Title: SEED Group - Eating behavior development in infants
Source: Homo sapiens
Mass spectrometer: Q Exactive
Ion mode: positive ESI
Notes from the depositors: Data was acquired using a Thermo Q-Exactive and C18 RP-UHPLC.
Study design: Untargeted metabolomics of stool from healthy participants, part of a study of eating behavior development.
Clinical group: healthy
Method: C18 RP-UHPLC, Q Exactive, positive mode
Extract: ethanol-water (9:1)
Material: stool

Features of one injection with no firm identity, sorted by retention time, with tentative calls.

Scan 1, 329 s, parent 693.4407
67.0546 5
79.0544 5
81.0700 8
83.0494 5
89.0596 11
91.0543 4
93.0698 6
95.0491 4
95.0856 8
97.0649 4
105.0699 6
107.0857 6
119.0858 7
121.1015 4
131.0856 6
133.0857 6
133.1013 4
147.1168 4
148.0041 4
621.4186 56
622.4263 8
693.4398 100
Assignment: Tentative composition C33H66NaO13+. Another ion of the same compound would help confirm this.

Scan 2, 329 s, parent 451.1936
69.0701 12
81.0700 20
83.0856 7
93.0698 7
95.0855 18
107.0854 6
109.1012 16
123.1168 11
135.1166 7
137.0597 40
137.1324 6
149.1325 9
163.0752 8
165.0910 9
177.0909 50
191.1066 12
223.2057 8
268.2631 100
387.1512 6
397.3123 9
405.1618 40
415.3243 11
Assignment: Fragments with one fitting formula: 109.1012 C8H13+, 95.0855 C7H11+, 81.0700 C6H9+.

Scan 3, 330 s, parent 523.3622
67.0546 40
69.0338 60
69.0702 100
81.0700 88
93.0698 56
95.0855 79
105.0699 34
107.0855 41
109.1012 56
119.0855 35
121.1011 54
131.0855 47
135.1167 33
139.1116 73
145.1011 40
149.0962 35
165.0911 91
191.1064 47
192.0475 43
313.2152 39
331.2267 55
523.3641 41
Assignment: Fragments with one fitting formula: 95.0855 C7H11+, 81.0700 C6H9+, 69.0702 C5H9+.

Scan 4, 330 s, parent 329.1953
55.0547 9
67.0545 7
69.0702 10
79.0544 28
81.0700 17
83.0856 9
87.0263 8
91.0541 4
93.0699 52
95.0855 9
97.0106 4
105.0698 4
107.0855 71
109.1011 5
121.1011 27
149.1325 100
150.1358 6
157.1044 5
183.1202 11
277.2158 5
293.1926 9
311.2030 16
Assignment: Precursor loses C6H12O6 to 149.1325. C17H29O6+; most likely C17H28O6 as [M+H]+. No structure assigned. Likely class: Carboxylic acids and derivatives.

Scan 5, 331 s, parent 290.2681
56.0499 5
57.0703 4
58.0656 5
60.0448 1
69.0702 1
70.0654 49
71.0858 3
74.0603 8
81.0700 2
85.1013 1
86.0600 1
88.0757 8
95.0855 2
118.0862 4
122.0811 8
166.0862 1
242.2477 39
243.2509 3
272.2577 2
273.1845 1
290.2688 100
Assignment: Composition C16H36NO3+; not identified further.
Chance of each structure for C16H36NO3 [M]+: dodecyl-hydroxy-bis(2-hydroxyethyl)azanium, CCCCCCCCCCCC[N+](O)(CCO)CCO, p=0.30; something else, p=0.70

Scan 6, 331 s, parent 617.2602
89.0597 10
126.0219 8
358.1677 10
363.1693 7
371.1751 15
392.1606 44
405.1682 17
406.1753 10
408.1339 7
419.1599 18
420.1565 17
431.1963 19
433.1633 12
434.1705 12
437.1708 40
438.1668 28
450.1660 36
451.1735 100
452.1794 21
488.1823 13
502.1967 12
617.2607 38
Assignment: Tentative composition C33H37N4O8+. The call may need more than this one scan.

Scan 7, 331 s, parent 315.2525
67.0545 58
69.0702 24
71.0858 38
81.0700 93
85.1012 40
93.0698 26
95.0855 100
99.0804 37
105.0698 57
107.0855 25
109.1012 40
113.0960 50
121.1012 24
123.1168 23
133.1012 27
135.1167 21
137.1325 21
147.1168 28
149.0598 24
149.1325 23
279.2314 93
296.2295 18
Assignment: Precursor loses 2 H2O to 279.2314. C18H35O4+; most likely C18H34O4 as [M+H]+. No structure assigned. Likely class: Fatty Acyls.

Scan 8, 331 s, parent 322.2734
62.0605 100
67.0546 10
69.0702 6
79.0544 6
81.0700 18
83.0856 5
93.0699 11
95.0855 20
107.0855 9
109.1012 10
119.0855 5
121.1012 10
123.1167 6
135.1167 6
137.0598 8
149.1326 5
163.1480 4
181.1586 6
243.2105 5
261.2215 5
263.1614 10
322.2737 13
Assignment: A weak lead: NAE 18:3, C20H35NO2, [M+H]+.

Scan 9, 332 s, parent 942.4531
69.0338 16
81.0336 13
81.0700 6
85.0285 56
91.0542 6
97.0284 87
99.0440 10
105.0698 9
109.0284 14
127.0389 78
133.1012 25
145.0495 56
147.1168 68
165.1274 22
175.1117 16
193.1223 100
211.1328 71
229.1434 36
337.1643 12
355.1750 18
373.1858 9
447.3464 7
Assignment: Fragments with one fitting formula: 147.1168 C11H15+, 127.0389 C6H7O3+, 97.0284 C5H5O2+.

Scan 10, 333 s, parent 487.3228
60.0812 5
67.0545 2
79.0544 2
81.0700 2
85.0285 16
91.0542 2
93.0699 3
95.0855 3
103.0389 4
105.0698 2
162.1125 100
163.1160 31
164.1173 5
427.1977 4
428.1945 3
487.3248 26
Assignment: Tentative composition C24H48NaO8+. Another ion of the same compound would help confirm this. Much of the strong signal is not assigned to this ion.

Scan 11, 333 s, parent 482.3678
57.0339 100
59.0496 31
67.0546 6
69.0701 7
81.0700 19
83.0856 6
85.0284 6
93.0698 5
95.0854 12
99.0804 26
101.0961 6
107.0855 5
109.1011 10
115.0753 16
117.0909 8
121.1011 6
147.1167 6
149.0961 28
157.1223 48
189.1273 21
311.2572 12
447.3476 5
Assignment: C24H52NO8+; most likely C24H48O8 as [M+NH4]+. No structure assigned.
Chance of each structure for C24H48O8 [M+NH4]+: C=CCOCC(C)OCC(C)OCC(C)OCC(C)OCC(C)OCC(C)OCC(C)O (in silico), p=0.10; 1,5,9,13,17,21,25,29-octaoxacyclodotriacontane, C1COCCCOCCCOCCCOCCCOCCCOCCCOCCCOC1, p=0.08; something else, p=0.82

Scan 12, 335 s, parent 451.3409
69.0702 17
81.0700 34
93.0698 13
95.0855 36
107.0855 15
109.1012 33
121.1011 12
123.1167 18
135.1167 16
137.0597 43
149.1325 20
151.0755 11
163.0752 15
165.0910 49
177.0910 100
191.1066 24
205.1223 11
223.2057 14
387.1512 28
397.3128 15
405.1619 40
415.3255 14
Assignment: Tentative composition C27H47O5+.

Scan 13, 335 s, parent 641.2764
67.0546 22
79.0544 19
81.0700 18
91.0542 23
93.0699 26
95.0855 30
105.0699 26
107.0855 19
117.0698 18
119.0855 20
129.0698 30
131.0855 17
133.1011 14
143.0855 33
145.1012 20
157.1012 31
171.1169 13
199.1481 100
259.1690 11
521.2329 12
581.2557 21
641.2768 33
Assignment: Precursor loses C2H4O2 to 581.2557. Fragments with one fitting formula: 157.1012 C12H13+, 143.0855 C11H11+, 129.0698 C10H9+. Tentative formulas, best first: C26H45N2O16+ (100% of fragment height).

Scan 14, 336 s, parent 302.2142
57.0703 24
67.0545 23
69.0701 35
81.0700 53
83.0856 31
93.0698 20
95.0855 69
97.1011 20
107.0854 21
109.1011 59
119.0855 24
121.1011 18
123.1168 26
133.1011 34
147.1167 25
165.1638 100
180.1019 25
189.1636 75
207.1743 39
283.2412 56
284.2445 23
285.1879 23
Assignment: Precursor loses NH3 to 285.1879. Tentative composition C16H32NO2S+.

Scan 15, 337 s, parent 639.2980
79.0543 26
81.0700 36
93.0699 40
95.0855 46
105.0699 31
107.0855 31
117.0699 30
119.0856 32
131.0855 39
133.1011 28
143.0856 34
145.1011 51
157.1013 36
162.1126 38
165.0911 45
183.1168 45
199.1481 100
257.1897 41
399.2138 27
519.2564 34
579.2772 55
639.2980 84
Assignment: Precursor loses C2H4O2 to 579.2772. C30H48NaO13+; most likely C30H48O13 as [M+Na]+. No structure assigned. Another ion of the same compound would help confirm this.
